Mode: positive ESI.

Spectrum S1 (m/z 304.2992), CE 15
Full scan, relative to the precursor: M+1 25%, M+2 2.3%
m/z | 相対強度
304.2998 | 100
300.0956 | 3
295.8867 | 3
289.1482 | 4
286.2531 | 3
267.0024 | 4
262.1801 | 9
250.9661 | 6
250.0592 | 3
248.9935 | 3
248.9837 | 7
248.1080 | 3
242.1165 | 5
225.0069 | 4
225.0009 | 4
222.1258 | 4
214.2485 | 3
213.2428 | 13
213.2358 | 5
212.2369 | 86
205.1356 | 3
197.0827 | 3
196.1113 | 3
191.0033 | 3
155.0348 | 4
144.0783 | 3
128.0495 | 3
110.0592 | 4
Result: Benzododecinium, CCCCCCCCCCCC[N+](C)(C)Cc1ccccc1 or a close isomer (C21H38N, [M]+). Class: Benzene and substituted derivatives. A better scan would help confirm this. Confidence 0.92. RT = 21.8 min.
Candidates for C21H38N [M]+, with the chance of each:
Benzododecinium, CCCCCCCCCCCC[N+](C)(C)Cc1ccccc1 92%
other 8%
Assigned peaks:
212.2369 C14H30N+
304.2998 C21H38N+ precursor

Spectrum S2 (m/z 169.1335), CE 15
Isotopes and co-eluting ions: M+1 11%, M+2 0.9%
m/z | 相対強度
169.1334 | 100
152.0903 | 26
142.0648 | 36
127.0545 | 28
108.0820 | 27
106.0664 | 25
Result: Tentative composition C9H17N2O+. A better scan would help confirm this. RT = 21.7 min

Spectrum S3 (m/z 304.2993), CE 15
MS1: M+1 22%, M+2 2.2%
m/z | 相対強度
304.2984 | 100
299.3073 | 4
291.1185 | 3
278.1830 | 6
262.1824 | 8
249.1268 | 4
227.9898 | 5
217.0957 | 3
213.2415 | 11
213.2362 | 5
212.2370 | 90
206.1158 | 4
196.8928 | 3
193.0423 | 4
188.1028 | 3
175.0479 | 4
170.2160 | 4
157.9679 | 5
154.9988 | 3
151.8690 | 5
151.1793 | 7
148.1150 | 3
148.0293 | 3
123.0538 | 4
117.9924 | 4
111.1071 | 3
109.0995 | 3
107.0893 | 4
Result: Formula candidates: C21H38N+, score 0.11. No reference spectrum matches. RT = 22.1 min

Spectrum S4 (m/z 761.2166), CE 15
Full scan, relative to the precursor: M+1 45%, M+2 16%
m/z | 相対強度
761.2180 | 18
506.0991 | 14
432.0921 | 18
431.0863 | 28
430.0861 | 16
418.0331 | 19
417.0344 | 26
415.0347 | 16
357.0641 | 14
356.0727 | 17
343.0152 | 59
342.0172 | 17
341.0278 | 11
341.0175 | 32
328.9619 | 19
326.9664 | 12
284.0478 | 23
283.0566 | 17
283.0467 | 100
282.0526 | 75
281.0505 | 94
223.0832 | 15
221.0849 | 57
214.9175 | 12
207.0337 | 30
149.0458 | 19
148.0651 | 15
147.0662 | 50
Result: Reads as siloxane background ion. A better scan would help confirm this. Confidence 0.93. RT = 21.5 min

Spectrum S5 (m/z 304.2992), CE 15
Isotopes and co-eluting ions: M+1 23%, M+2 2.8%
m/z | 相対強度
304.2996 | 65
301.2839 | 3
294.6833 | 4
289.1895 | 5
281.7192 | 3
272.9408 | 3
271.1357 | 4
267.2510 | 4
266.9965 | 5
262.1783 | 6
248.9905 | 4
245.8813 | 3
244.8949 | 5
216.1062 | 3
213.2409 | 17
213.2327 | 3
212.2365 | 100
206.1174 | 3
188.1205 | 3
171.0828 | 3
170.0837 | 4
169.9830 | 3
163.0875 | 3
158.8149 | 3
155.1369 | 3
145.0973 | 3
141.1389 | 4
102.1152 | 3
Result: Tentative composition C21H38N+. RT = 21.5 min

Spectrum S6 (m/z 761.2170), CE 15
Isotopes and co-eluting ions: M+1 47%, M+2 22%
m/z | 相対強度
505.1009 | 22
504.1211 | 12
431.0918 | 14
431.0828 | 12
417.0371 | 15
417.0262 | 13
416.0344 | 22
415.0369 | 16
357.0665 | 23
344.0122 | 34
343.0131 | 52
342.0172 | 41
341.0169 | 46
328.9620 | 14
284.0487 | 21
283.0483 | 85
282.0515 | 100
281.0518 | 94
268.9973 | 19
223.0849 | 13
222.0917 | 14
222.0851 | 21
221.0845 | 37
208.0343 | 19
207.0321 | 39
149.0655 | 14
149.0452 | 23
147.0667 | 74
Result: Fragments with one fitting formula: 147.0667 C7H7N4+. No formula scored well. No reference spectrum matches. RT = 21.8 min

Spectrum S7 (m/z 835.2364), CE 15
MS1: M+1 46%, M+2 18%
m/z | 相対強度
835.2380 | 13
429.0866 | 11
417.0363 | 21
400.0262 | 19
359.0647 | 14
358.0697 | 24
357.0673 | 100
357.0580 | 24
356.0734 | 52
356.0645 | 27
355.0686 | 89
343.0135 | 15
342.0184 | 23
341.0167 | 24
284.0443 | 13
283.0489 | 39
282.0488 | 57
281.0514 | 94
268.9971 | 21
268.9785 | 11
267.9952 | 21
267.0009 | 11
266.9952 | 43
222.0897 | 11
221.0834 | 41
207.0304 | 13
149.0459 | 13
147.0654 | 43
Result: Fragments with one fitting formula: 149.0459 C6H5N4O+, 147.0654 C6H11O4+. No formula scored well. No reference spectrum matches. RT = 22.4 min

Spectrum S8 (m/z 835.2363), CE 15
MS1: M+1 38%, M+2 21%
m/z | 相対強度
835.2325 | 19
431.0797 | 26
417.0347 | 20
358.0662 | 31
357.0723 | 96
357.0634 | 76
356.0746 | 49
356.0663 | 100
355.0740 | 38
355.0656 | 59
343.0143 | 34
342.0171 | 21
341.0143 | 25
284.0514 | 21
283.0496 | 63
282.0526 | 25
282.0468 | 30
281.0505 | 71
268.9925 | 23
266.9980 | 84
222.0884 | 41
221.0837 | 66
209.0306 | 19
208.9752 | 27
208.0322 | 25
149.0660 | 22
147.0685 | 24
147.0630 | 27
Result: Reads as siloxane background ion. A better scan would help confirm this. Confidence 0.93. RT = 21.6 min

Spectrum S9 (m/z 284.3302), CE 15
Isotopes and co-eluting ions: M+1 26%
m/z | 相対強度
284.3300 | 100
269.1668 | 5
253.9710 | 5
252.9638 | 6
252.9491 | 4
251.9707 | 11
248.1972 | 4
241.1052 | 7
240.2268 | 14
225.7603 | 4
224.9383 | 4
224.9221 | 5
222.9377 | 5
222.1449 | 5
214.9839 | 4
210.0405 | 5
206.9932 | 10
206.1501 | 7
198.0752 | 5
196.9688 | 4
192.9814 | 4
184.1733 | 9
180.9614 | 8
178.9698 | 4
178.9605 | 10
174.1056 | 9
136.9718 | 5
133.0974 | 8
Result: Tentative composition C19H42N+. RT = 22.0 min

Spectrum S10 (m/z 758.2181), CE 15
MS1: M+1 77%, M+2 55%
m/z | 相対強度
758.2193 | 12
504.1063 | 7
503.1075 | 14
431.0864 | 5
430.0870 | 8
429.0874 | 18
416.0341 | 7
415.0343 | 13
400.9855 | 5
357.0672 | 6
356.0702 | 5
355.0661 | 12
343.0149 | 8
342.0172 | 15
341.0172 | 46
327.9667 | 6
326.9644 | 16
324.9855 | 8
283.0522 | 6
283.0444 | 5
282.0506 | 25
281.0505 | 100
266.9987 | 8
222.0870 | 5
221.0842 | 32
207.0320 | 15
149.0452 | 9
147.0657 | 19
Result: Fragments with one fitting formula: 149.0452 C5H9O5+, 147.0657 C6H11O4+. No formula scored well. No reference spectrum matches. RT = 21.7 min

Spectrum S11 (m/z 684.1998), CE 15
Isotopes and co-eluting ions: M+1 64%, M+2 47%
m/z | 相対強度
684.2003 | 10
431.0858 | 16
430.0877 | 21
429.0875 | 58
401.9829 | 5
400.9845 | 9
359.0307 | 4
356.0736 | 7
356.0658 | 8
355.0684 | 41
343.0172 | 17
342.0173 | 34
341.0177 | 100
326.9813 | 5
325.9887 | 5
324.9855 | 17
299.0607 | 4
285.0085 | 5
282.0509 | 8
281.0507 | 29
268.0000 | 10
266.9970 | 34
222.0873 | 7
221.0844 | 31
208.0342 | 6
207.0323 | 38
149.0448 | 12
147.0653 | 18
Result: Fragments with one fitting formula: 149.0448 C5H9O5+, 147.0653 C6H11O4+. No formula scored well. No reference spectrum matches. RT = 21.5 min

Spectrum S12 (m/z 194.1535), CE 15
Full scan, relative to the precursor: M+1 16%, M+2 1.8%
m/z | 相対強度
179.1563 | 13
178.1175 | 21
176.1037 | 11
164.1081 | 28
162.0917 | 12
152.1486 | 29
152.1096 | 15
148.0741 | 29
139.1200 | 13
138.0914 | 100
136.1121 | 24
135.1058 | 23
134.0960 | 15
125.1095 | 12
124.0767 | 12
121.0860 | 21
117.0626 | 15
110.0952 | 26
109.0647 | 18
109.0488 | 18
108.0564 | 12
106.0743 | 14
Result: Tentative composition C12H20NO+. A better scan would help confirm this. Some main peaks are unassigned, so the spectrum may be mixed. RT = 22.4 min

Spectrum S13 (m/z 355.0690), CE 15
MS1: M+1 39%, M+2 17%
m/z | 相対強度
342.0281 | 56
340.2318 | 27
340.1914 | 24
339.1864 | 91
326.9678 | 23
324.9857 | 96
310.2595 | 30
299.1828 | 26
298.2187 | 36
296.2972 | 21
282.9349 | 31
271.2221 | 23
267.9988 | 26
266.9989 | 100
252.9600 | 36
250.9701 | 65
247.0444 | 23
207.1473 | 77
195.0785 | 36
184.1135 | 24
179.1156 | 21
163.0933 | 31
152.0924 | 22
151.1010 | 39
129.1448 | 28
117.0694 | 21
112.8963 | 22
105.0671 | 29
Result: Fragments with one fitting formula: 152.0924 C5H14NO4+. No formula scored well. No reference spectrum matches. RT = 21.8 min

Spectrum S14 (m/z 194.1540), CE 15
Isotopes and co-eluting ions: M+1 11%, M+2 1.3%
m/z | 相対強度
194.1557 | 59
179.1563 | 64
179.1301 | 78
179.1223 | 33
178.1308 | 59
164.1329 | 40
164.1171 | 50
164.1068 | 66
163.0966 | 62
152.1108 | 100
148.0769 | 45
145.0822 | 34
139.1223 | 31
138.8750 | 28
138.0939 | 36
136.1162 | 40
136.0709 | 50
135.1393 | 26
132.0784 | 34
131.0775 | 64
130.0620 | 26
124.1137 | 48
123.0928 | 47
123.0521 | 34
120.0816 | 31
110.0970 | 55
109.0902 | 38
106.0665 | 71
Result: Tentative composition C12H20NO+. A better scan would help confirm this. Some main peaks are unassigned, so the spectrum may be mixed. RT = 22.2 min

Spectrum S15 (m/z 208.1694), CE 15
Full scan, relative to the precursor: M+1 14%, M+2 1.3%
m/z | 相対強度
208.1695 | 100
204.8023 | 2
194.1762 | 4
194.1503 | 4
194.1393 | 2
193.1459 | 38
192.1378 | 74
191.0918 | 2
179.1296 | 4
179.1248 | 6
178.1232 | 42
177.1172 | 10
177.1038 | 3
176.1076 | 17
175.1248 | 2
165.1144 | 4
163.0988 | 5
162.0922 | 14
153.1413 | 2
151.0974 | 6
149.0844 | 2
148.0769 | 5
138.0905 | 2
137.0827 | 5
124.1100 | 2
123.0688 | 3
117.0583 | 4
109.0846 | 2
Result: Tentative composition C13H22NO+. Confidence 0.57. RT = 22.1 min.
Candidates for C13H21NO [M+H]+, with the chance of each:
CC(C)(C)c1ccc(O)c(C(C)(C)C)n1 (in silico) 13%
other 87%
Assigned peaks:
178.1232 C11H16NO+
192.1378 C12H18NO+
193.1459 C12H19NO+•
208.1695 C13H22NO+ precursor

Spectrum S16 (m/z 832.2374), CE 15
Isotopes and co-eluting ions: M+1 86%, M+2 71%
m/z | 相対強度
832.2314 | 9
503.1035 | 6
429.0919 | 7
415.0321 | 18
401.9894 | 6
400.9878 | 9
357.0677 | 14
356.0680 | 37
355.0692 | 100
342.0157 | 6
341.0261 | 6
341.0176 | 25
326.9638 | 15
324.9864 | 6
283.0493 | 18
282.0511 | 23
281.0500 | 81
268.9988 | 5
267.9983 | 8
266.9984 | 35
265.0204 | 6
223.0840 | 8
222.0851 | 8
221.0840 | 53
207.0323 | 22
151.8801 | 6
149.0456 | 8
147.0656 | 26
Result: Fragments with one fitting formula: 149.0456 C6H5N4O+, 147.0656 C6H11O4+. No formula scored well. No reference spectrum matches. RT = 21.2 min

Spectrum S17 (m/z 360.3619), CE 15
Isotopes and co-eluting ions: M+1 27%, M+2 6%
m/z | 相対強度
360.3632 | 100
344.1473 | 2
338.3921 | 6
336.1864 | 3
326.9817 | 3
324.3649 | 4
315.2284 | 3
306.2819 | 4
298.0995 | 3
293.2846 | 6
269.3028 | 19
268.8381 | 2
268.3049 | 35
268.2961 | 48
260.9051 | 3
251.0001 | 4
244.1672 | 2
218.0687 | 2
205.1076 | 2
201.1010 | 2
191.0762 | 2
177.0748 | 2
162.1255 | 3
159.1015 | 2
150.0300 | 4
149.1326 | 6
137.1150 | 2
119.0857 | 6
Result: Composition C25H46N+; not identified further. A better scan would help confirm this. RT = 22.2 min

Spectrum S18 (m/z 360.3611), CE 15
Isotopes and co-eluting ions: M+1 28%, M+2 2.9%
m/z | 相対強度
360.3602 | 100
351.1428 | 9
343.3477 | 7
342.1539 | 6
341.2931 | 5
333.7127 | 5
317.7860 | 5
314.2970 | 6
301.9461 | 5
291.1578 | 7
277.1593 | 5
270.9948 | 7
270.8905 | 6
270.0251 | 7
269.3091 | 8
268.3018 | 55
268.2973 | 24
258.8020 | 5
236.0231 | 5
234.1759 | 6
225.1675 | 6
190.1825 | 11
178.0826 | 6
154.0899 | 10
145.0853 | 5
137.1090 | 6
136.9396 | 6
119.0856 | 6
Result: Fragments with one fitting formula: 119.0856 C9H11+. No formula scored well. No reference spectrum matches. RT = 21.1 min

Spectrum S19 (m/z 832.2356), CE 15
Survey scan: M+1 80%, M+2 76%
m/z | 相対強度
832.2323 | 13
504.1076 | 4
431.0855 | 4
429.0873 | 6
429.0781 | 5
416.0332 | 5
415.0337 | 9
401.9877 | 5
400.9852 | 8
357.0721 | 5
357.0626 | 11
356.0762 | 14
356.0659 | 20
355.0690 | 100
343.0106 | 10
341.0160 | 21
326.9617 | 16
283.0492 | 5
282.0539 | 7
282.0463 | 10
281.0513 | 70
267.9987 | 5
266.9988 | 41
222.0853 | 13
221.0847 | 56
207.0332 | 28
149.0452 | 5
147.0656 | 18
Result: Fragments with one fitting formula: 149.0452 C5H9O5+, 147.0656 C6H11O4+. No formula scored well. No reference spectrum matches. RT = 21.5 min

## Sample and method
Acquired on: Waters SYNAPT G2-S
